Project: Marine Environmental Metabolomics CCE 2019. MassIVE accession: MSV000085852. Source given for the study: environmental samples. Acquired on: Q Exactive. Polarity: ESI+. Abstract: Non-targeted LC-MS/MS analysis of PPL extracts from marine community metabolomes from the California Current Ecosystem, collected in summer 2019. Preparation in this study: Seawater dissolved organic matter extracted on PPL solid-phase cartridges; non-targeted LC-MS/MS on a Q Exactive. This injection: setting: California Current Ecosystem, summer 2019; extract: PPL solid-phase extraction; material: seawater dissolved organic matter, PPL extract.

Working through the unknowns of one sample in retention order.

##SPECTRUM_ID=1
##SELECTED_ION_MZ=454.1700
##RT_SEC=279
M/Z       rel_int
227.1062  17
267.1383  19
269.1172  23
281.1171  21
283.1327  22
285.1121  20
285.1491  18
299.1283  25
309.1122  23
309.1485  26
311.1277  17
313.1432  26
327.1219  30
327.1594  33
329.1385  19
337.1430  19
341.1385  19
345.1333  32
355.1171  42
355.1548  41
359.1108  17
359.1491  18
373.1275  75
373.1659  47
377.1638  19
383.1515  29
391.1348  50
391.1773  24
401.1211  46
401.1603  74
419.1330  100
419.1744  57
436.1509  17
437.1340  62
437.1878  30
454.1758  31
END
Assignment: Ion formula probably C21H28NO10+. A better scan would help confirm this.

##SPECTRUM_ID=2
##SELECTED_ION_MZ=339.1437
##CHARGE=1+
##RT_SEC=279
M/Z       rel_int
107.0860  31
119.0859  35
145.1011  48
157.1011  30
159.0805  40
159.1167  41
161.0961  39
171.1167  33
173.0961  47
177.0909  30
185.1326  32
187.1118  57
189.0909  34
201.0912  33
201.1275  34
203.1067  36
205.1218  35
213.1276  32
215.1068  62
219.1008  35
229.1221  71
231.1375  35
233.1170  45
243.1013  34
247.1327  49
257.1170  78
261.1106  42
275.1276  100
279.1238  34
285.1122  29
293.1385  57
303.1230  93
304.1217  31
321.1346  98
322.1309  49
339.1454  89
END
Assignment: Ion C17H23O7+, likely [M+H]+ of C17H22O7; structure open. Confidence 0.96.
Assigned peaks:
- 107.0860 C8H11+
- 119.0859 C9H11+
- 159.0805 C11H11O+
- 161.0961 C11H13O+
- 171.1167 C13H15+
- 173.0961 C12H13O+
- 177.0909 C11H13O2+
- 185.1326 C14H17+
- 187.1118 C13H15O+
- 189.0909 C12H13O2+
- 201.0912 C13H13O2+
- 201.1275 C14H17O+
- 203.1067 C13H15O2+
- 213.1276 C15H17O+
- 215.1068 C14H15O2+
- 229.1221 C15H17O2+
- 233.1170 C14H17O3+
- 247.1327 C15H19O3+ (C2H4O4 lost)
- 279.1238 C15H19O5+ (C2H4O2 lost)
- 285.1122 C17H17O4+ (3 H2O lost)
- 293.1385 C16H21O5+ (CH2O2 lost)
- 303.1230 C17H19O5+ (2 H2O lost)
- 321.1346 C17H21O6+ (H2O lost)
- 339.1454 C17H23O7+ (precursor)

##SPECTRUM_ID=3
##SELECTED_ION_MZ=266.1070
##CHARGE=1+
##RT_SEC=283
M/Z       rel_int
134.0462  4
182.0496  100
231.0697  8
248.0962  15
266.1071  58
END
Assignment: Likely CSc1nc(NCC=C(C)CO)c2[nH]cnc2n1 (C11H15N5OS, [M+H]+). Likely class: Imidazopyrimidines. Confidence 0.80.
Chance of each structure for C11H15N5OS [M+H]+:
- CSc1nc(NCC=C(C)CO)c2[nH]cnc2n1 80%
- none of these 20%
Assigned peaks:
- 134.0462 C5H4N5+
- 182.0496 C6H8N5S+ (C5H8O lost)
- 231.0697 C11H11N4S+ (H2O + NH3 lost)
- 248.0962 C11H14N5S+ (H2O lost)
- 266.1071 C11H16N5OS+ (precursor)

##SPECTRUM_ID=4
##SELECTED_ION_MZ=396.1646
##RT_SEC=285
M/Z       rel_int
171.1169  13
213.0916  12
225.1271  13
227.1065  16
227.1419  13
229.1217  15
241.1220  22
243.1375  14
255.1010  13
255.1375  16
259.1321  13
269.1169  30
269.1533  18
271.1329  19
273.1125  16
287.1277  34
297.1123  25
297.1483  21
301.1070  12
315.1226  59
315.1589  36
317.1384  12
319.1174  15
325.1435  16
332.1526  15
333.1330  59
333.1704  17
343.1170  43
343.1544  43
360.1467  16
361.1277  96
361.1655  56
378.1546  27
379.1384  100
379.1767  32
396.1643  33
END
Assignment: Composition C19H26NO8+; not identified further.

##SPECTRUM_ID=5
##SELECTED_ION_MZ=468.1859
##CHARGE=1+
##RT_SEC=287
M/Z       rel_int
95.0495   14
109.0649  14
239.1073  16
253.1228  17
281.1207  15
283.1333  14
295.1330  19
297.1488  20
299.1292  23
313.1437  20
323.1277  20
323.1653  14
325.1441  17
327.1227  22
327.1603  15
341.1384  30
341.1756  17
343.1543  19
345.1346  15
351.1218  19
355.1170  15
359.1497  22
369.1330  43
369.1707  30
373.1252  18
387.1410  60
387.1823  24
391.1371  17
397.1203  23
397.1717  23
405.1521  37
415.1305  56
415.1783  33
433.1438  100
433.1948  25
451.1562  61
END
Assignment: Ion C22H30NO10+, likely [M+NH4]+ of C22H26O10; structure open.

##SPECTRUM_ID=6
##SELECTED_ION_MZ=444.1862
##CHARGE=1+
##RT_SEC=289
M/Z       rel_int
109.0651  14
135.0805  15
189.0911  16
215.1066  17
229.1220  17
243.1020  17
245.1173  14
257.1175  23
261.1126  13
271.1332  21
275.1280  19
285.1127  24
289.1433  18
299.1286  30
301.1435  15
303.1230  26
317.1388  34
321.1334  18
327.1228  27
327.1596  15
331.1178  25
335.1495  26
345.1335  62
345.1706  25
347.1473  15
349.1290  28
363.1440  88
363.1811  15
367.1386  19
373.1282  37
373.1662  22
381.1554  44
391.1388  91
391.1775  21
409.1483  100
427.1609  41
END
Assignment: Ion C20H30NO10+, likely [M+NH4]+ of C20H26O10; structure open. Confidence 0.97.
Assigned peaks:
- 109.0651 C7H9O+
- 135.0805 C9H11O+
- 189.0911 C12H13O2+
- 215.1066 C14H15O2+
- 229.1220 C15H17O2+
- 243.1020 C15H15O3+
- 245.1173 C15H17O3+
- 261.1126 C15H17O4+
- 271.1332 C17H19O3+
- 275.1280 C16H19O4+
- 285.1127 C17H17O4+
- 289.1433 C17H21O4+
- 299.1286 C18H19O4+
- 301.1435 C18H21O4+
- 303.1230 C17H19O5+
- 317.1388 C18H21O5+
- 321.1334 C17H21O6+
- 327.1228 C19H19O5+
- 331.1178 C18H19O6+
- 335.1495 C18H23O6+
- 345.1335 C19H21O6+ (CH9NO4 lost)
- 349.1290 C18H21O7+ (C2H9NO3 lost)
- 363.1440 C19H23O7+ (CH7NO3 lost)
- 367.1386 C18H23O8+ (C2H7NO2 lost)
- 373.1282 C20H21O7+ (H9NO3 lost)
- 381.1554 C19H25O8+ (CH5NO2 lost)
- 391.1388 C20H23O8+ (2 H2O + NH3 lost)
- 427.1609 C20H27O10+ (NH3 lost)

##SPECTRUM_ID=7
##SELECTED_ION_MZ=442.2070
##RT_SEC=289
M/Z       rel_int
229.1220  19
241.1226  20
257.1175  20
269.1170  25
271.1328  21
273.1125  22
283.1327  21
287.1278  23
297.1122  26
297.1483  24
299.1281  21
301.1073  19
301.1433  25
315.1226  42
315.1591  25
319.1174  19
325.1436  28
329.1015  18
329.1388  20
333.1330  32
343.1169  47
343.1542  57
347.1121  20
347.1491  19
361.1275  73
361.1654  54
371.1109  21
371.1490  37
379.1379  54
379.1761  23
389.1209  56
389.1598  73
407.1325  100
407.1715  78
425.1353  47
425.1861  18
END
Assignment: Ion C21H32NO9+, likely [M+NH4]+ of C21H28O9; structure open.

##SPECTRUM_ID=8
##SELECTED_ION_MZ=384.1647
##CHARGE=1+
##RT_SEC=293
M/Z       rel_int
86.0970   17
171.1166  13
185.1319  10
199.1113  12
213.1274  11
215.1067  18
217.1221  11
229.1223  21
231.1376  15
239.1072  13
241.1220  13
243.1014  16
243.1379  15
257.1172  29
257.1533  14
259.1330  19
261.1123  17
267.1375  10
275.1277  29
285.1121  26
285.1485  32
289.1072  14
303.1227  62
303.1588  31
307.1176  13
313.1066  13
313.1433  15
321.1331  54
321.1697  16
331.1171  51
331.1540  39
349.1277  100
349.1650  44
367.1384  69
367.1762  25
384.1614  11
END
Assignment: Ion C18H26NO8+, likely [M+NH4]+ of C18H22O8; structure open.

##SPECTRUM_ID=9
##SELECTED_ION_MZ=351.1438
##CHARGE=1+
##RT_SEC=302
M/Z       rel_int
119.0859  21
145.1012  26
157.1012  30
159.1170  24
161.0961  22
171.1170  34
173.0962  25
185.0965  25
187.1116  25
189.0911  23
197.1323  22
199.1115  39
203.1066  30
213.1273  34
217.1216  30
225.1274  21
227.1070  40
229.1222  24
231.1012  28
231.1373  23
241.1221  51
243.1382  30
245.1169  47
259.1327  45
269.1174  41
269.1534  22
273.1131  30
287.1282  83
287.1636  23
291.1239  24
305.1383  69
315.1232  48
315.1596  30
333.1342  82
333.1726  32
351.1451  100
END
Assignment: Ion C18H23O7+, likely [M+H]+ of C18H22O7; structure open. Confidence 0.88.
Assigned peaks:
- 119.0859 C9H11+
- 161.0961 C11H13O+
- 171.1170 C13H15+
- 173.0962 C12H13O+
- 185.0965 C13H13O+
- 187.1116 C13H15O+
- 189.0911 C12H13O2+
- 197.1323 C15H17+
- 199.1115 C14H15O+
- 203.1066 C13H15O2+
- 213.1273 C15H17O+
- 225.1274 C16H17O+
- 227.1070 C15H15O2+
- 229.1222 C15H17O2+
- 241.1221 C16H17O2+
- 243.1382 C16H19O2+
- 259.1327 C16H19O3+ (C2H4O4 lost)
- 269.1174 C17H17O3+ (CH6O4 lost)
- 273.1131 C16H17O4+ (C2H6O3 lost)
- 287.1282 C17H19O4+ (CH2O2 + H2O lost)
- 291.1239 C16H19O5+ (C2H4O2 lost)
- 305.1383 C17H21O5+ (CH2O2 lost)
- 315.1232 C18H19O5+ (2 H2O lost)
- 333.1342 C18H21O6+ (H2O lost)
- 351.1451 C18H23O7+ (precursor)

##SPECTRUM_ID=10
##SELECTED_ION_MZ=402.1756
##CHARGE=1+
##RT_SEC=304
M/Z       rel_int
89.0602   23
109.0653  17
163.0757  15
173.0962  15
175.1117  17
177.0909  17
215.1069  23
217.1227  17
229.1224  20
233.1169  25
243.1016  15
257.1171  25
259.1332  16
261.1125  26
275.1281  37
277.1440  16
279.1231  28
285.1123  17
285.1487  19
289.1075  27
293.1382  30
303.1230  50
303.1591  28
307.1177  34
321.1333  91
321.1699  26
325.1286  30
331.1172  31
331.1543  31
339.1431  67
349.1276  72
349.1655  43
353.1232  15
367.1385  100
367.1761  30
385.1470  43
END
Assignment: Ion C18H28NO9+, likely [M+NH4]+ of C18H24O9; structure open. Confidence 0.96.
Assigned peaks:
- 89.0602 C4H9O2+
- 109.0653 C7H9O+
- 163.0757 C10H11O2+
- 173.0962 C12H13O+
- 175.1117 C12H15O+
- 177.0909 C11H13O2+
- 215.1069 C14H15O2+
- 217.1227 C14H17O2+
- 229.1224 C15H17O2+
- 243.1016 C15H15O3+
- 257.1171 C16H17O3+
- 259.1332 C16H19O3+
- 261.1125 C15H17O4+
- 275.1281 C16H19O4+
- 277.1440 C16H21O4+
- 279.1231 C15H19O5+
- 285.1123 C17H17O4+
- 289.1075 C16H17O5+
- 303.1230 C17H19O5+ (CH9NO4 lost)
- 307.1177 C16H19O6+ (C2H9NO3 lost)
- 321.1333 C17H21O6+ (CH7NO3 lost)
- 325.1286 C16H21O7+ (C2H7NO2 lost)
- 353.1232 C17H21O8+ (CH7NO lost)

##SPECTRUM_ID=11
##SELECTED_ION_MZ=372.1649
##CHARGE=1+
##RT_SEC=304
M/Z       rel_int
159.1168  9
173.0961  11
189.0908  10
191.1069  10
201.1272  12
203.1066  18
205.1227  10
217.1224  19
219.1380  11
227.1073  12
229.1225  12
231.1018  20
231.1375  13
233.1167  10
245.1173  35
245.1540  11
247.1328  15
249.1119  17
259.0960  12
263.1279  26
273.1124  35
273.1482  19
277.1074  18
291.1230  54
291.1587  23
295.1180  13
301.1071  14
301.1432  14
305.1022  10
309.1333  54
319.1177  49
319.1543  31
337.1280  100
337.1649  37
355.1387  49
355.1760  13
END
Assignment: Ion C17H26NO8+, likely [M+NH4]+ of C17H22O8; structure open. Confidence 0.97.
Assigned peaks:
- 173.0961 C12H13O+
- 189.0908 C12H13O2+
- 191.1069 C12H15O2+
- 201.1272 C14H17O+
- 203.1066 C13H15O2+
- 205.1227 C13H17O2+
- 217.1224 C14H17O2+
- 219.1380 C14H19O2+
- 227.1073 C15H15O2+
- 229.1225 C15H17O2+
- 231.1018 C14H15O3+
- 245.1173 C15H17O3+
- 245.1540 C16H21O2+
- 247.1328 C15H19O3+
- 263.1279 C15H19O4+
- 273.1124 C16H17O4+ (CH9NO4 lost)
- 277.1074 C15H17O5+ (C2H9NO3 lost)
- 291.1230 C16H19O5+ (CH7NO3 lost)
- 295.1180 C15H19O6+ (C2H7NO2 lost)
- 301.1071 C17H17O5+ (H9NO3 lost)
- 305.1022 C16H17O6+ (CH9NO2 lost)
- 309.1333 C16H21O6+ (CH5NO2 lost)
- 319.1177 C17H19O6+ (2 H2O + NH3 lost)
- 355.1387 C17H23O8+ (NH3 lost)

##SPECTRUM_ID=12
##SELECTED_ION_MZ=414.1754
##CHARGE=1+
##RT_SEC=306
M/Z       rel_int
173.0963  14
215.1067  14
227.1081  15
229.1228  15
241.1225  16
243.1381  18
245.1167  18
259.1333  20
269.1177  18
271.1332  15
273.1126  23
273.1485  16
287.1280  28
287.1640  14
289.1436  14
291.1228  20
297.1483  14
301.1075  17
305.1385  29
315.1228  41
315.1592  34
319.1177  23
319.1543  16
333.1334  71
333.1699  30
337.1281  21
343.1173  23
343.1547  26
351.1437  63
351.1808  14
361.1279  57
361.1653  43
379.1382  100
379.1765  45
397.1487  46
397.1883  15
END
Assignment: Ion C19H28NO9+, likely [M+NH4]+ of C19H24O9; structure open. Confidence 0.97.
Assigned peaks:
- 173.0963 C12H13O+
- 215.1067 C14H15O2+
- 227.1081 C15H15O2+
- 229.1228 C15H17O2+
- 241.1225 C16H17O2+
- 243.1381 C16H19O2+
- 259.1333 C16H19O3+
- 269.1177 C17H17O3+
- 271.1332 C17H19O3+
- 273.1126 C16H17O4+
- 273.1485 C17H21O3+
- 287.1280 C17H19O4+
- 289.1436 C17H21O4+
- 291.1228 C16H19O5+
- 301.1075 C17H17O5+
- 305.1385 C17H21O5+
- 315.1228 C18H19O5+ (CH9NO4 lost)
- 319.1177 C17H19O6+ (C2H9NO3 lost)
- 319.1543 C18H23O5+ (CH5NO4 lost)
- 333.1334 C18H21O6+ (CH7NO3 lost)
- 337.1281 C17H21O7+ (C2H7NO2 lost)
- 351.1437 C18H23O7+ (CH5NO2 lost)

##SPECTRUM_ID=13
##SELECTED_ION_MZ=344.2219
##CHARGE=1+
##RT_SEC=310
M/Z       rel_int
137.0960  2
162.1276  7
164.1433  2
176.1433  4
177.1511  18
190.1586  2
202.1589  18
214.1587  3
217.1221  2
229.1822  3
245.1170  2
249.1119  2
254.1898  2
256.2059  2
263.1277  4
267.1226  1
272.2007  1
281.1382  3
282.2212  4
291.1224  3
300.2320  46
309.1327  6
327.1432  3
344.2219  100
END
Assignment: Composition C21H30NO3+; not identified further.

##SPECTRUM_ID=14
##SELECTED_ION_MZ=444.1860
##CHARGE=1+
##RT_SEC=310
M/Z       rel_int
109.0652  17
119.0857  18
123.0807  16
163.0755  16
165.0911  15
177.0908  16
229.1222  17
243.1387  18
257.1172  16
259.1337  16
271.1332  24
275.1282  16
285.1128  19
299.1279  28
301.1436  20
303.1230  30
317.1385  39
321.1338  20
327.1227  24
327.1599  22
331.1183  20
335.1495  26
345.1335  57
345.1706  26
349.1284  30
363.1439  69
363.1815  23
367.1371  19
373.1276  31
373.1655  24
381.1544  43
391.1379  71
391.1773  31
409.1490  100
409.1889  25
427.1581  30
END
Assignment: Ion C20H30NO10+, likely [M+NH4]+ of C20H26O10; structure open. Confidence 0.96.
Assigned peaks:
- 109.0652 C7H9O+
- 119.0857 C9H11+
- 123.0807 C8H11O+
- 163.0755 C10H11O2+
- 165.0911 C10H13O2+
- 177.0908 C11H13O2+
- 229.1222 C15H17O2+
- 243.1387 C16H19O2+
- 259.1337 C16H19O3+
- 271.1332 C17H19O3+
- 275.1282 C16H19O4+
- 285.1128 C17H17O4+
- 299.1279 C18H19O4+
- 301.1436 C18H21O4+
- 303.1230 C17H19O5+
- 317.1385 C18H21O5+
- 321.1338 C17H21O6+
- 327.1227 C19H19O5+
- 331.1183 C18H19O6+
- 335.1495 C18H23O6+
- 345.1335 C19H21O6+ (CH9NO4 lost)
- 349.1284 C18H21O7+ (C2H9NO3 lost)
- 363.1439 C19H23O7+ (CH7NO3 lost)
- 381.1544 C19H25O8+ (CH5NO2 lost)

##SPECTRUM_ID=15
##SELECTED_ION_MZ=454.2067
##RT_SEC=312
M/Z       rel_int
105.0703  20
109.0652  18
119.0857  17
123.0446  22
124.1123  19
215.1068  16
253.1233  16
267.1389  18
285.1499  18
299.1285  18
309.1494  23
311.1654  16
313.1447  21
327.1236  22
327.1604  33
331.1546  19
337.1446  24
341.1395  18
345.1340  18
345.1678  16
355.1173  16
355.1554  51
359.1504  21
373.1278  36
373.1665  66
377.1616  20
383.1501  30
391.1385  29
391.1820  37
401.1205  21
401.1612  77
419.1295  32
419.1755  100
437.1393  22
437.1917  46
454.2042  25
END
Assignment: Ion C22H32NO9+, likely [M+NH4]+ of C22H28O9; structure open. Likely class: Prenol lipids. Confidence 0.94.
Assigned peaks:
- 105.0703 C8H9+
- 109.0652 C7H9O+
- 119.0857 C9H11+
- 123.0446 C7H7O2+
- 215.1068 C14H15O2+
- 285.1499 C18H21O3+
- 309.1494 C20H21O3+
- 311.1654 C20H23O3+
- 313.1447 C19H21O4+
- 327.1236 C19H19O5+
- 327.1604 C20H23O4+
- 331.1546 C19H23O5+
- 337.1446 C21H21O4+
- 341.1395 C20H21O5+
- 345.1340 C19H21O6+
- 355.1554 C21H23O5+ (CH9NO4 lost)
- 359.1504 C20H23O6+ (C2H9NO3 lost)
- 373.1665 C21H25O6+ (CH7NO3 lost)
- 377.1616 C20H25O7+ (C2H7NO2 lost)
- 383.1501 C22H23O6+ (H9NO3 lost)
- 401.1612 C22H25O7+ (2 H2O + NH3 lost)
- 454.2042 C22H32NO9+ (precursor)

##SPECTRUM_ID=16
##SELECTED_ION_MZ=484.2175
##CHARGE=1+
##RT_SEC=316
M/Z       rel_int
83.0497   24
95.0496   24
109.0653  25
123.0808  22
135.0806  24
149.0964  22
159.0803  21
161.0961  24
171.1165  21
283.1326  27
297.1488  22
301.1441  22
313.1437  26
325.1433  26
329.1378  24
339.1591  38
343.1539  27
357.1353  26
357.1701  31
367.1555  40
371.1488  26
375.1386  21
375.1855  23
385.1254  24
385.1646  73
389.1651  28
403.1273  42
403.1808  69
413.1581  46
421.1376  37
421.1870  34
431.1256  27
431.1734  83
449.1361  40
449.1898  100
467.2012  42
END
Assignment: Ion C23H34NO10+, likely [M+NH4]+ of C23H30O10; structure open.
